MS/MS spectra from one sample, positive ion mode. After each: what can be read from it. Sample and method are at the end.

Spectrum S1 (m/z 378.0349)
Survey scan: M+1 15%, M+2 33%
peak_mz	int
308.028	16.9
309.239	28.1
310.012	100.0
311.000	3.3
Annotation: Reads as inorganic or metal-containing ion. This scan alone may not settle the call. (p = 0.78). RT 730 s. Collision energy 35.

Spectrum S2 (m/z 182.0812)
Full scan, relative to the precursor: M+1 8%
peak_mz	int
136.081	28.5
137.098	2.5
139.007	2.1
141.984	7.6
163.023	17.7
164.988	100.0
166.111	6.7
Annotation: Tentative composition C9H12NO3+. Some main peaks are unassigned, so the spectrum may be mixed. RT 730 s. Collision energy 35.

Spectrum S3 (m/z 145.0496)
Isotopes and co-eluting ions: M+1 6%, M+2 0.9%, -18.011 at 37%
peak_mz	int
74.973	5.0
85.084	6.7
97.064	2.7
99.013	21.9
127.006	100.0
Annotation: Tentative composition C6H9O4+. Some main peaks are unassigned, so the spectrum may be mixed. RT 730 s. Collision energy 35.

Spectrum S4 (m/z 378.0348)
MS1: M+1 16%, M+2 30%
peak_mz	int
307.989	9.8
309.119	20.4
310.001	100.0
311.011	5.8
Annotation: Reads as inorganic or metal-containing ion. This scan alone may not settle the call. (p = 0.78). RT 732 s. Collision energy 35.

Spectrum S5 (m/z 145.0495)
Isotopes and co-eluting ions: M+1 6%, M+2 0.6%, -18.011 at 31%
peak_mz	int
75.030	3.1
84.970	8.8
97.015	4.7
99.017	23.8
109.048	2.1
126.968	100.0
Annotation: Tentative composition C6H9O4+. This scan alone may not settle the call. Some main peaks are unassigned, so the spectrum may be mixed. RT 732 s. Collision energy 35.

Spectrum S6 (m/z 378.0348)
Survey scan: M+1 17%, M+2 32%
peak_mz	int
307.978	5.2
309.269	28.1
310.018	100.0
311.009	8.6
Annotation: Reads as inorganic or metal-containing ion. This scan alone may not settle the call. (p = 0.78). RT 733 s. Collision energy 35.

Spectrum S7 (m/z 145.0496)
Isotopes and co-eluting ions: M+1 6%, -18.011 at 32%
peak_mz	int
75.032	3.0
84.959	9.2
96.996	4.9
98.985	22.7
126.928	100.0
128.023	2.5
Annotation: Tentative composition C6H9O4+. This scan alone may not settle the call. Some main peaks are unassigned, so the spectrum may be mixed. RT 734 s. Collision energy 35.

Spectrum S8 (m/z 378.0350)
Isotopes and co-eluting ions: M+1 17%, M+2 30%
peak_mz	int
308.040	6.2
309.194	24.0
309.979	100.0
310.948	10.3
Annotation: Reads as inorganic or metal-containing ion. (p = 0.80). RT 735 s. Collision energy 35.

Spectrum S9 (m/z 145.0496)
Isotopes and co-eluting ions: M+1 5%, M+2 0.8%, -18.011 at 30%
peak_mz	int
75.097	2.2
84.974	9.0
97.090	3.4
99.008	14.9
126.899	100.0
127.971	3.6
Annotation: Tentative composition C6H9O4+. Some main peaks are unassigned, so the spectrum may be mixed. RT 736 s. Collision energy 35.

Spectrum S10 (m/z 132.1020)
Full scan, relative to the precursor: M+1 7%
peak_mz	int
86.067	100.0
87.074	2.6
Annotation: Tentative composition C6H14NO2+. Some main peaks are unassigned, so the spectrum may be mixed. RT 737 s. Collision energy 35.

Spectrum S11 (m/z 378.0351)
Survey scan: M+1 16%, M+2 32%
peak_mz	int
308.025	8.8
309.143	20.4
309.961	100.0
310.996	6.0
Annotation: Reads as inorganic or metal-containing ion. This scan alone may not settle the call. (p = 0.78). RT 737 s. Collision energy 35.

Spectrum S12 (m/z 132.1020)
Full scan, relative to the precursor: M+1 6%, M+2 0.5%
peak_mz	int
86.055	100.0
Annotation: Tentative composition C6H14NO2+. Some main peaks are unassigned, so the spectrum may be mixed. RT 738 s. Collision energy 35.

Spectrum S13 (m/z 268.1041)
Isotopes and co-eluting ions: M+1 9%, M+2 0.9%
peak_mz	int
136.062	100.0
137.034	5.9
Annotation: [M+H]+ of C10H13N5O4, probably Adenosine, Nc1ncnc2c1ncn2C1OC(CO)C(O)C1O. This scan alone may not settle the call. (p = 0.70). RT 739 s. Collision energy 35.
Structure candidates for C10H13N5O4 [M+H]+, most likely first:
  0.70 Adenosine, Nc1ncnc2c1ncn2C1OC(CO)C(O)C1O
  0.30 none of these
Peak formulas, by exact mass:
  136.062 = C5H6N5+ protonated adenine
  137.034 = C6H5N2O2+ (C4H9N3O2 lost)

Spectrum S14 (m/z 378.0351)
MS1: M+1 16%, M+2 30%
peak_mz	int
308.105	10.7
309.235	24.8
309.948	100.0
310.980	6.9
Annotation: Reads as inorganic or metal-containing ion. (p = 0.80). RT 739 s. Collision energy 35.

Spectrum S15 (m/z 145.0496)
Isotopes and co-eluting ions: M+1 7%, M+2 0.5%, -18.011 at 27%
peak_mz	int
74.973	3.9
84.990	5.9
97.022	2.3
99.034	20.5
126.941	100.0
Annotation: Tentative composition C6H9O4+. This scan alone may not settle the call. Some main peaks are unassigned, so the spectrum may be mixed. RT 739 s. Collision energy 35.

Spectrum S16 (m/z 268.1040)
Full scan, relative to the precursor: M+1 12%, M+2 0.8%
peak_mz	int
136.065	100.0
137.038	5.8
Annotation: Composition C10H14N5O4+; not identified further. This scan alone may not settle the call. Some main peaks are unassigned, so the spectrum may be mixed. RT 740 s. Collision energy 35.

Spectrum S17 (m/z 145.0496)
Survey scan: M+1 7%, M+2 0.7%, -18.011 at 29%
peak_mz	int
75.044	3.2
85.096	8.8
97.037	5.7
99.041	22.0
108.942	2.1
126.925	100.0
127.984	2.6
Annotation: Tentative composition C6H9O4+. Some main peaks are unassigned, so the spectrum may be mixed. RT 741 s. Collision energy 35.

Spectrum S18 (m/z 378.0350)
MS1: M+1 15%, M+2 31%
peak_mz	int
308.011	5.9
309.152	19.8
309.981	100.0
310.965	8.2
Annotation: Reads as inorganic or metal-containing ion. This scan alone may not settle the call. (p = 0.78). RT 743 s. Collision energy 35.

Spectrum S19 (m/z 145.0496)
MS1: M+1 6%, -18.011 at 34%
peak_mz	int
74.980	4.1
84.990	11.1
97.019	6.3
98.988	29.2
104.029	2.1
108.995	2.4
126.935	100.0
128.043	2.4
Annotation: Tentative composition C6H9O4+. This scan alone may not settle the call. Some main peaks are unassigned, so the spectrum may be mixed. RT 743 s. Collision energy 35.

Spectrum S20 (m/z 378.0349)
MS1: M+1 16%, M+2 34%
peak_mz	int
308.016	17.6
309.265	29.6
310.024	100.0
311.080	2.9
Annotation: Reads as inorganic or metal-containing ion. This scan alone may not settle the call. (p = 0.78). RT 744 s. Collision energy 35.

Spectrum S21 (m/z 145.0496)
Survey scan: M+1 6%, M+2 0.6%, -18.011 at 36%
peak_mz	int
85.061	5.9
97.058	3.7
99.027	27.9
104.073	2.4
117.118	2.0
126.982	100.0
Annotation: Tentative composition C6H9O4+. This scan alone may not settle the call. Some main peaks are unassigned, so the spectrum may be mixed. RT 745 s. Collision energy 35.

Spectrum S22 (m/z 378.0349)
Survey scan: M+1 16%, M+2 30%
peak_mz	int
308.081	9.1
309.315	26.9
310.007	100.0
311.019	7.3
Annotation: Reads as inorganic or metal-containing ion. This scan alone may not settle the call. (p = 0.78). RT 746 s. Collision energy 35.

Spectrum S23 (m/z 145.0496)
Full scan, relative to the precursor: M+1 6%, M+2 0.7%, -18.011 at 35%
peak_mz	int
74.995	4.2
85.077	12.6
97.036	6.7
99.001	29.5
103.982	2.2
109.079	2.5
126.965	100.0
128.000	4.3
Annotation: Tentative composition C6H9O4+. This scan alone may not settle the call. Some main peaks are unassigned, so the spectrum may be mixed. RT 747 s. Collision energy 35.

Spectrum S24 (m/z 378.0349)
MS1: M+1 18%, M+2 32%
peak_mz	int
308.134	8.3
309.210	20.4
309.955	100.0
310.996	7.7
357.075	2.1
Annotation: Reads as inorganic or metal-containing ion. This scan alone may not settle the call. (p = 0.78). RT 748 s. Collision energy 35.

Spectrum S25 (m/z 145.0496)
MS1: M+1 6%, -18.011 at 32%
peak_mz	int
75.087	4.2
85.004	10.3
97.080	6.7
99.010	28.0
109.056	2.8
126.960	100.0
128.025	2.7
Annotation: Tentative composition C6H9O4+. This scan alone may not settle the call. Some main peaks are unassigned, so the spectrum may be mixed. RT 748 s. Collision energy 35.

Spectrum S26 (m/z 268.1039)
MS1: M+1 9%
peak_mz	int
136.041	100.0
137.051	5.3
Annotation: [M+H]+ of C10H13N5O4, probably Adenosine, Nc1ncnc2c1ncn2C1OC(CO)C(O)C1O. This scan alone may not settle the call. (p = 0.76). RT 750 s. Collision energy 35.
Structure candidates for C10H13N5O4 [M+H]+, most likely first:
  0.76 Adenosine, Nc1ncnc2c1ncn2C1OC(CO)C(O)C1O
  0.24 none of these
Peak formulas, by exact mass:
  136.041 = C7H6NO2+ (C3H8N4O2 lost)

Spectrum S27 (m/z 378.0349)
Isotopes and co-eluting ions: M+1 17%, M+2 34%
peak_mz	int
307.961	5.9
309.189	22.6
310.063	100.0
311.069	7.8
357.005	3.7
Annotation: Reads as inorganic or metal-containing ion. This scan alone may not settle the call. (p = 0.78). RT 750 s. Collision energy 35.

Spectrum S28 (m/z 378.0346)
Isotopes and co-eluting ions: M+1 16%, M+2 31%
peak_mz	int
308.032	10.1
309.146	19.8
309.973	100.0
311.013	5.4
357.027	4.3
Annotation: Reads as inorganic or metal-containing ion. This scan alone may not settle the call. (p = 0.78). RT 752 s. Collision energy 35.

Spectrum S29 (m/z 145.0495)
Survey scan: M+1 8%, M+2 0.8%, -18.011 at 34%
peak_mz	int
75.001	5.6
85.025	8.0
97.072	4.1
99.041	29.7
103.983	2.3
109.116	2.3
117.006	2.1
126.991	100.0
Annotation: Tentative composition C6H9O4+. Some main peaks are unassigned, so the spectrum may be mixed. RT 752 s. Collision energy 35.

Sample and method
Listed for the study as a whole: Jatropha curcas, blank sample
Mass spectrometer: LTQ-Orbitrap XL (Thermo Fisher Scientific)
Sample metadata: tissue: fruit; dev stage: stage 3; isolate: KDRI2022_SE15_JC0003; organism: Jatropha curcas
Data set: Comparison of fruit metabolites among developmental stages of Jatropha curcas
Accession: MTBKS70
